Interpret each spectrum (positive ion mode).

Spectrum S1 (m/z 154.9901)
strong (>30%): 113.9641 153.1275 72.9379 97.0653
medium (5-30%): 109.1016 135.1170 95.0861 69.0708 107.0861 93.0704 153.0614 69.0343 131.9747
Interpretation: No confident formula. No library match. RT = 426 s

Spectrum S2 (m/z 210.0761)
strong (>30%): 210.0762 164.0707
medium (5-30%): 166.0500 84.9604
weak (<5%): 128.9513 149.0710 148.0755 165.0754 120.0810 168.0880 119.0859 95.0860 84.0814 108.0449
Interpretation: Likely formula C10H11NO4 ([M+H]+, ion C10H12NO4+). (p = 0.83). RT = 429 s.
Peaks:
95.0860: C7H11+ (C3HNO4 lost)
108.0449: C6H6NO+ (C4H6O3 lost)
119.0859: C9H11+ (CHNO4 lost)
120.0810: C8H10N+ (C2H2O4 lost)
148.0755: C9H10NO+ (CH2O3 lost)
164.0707: C9H10NO2+ (CH2O2 lost)
166.0500: C8H8NO3+ (C2H4O lost)
210.0762: C10H12NO4+ precursor

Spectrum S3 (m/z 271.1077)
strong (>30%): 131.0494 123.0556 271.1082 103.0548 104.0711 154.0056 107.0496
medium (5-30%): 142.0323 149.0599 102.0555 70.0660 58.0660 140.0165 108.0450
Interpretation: Likely formula C15H14N2O3 ([M+H]+, ion C15H15N2O3+). (p = 0.82). RT = 430 s.
Peaks:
58.0660: C3H8N+
70.0660: C4H8N+
102.0555: C4H8NO2+ (C11H7NO lost)
103.0548: C8H7+ (C7H8N2O3 lost)
107.0496: C7H7O+ (C8H8N2O2 lost)
108.0450: C6H6NO+ (C9H9NO2 lost)
123.0556: C6H7N2O+ (C9H8O2 lost)
131.0494: C9H7O+ (C6H8N2O2 lost)
149.0599: C9H9O2+ (C6H6N2O lost)
271.1082: C15H15N2O3+ precursor

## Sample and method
Source: Streptomyces nojiriensis
Mass spectrometer: Q Exactive HF
Strain: JCM 3382
Genome: CP071139
Material: culture extract
Genotype: wild type
Project: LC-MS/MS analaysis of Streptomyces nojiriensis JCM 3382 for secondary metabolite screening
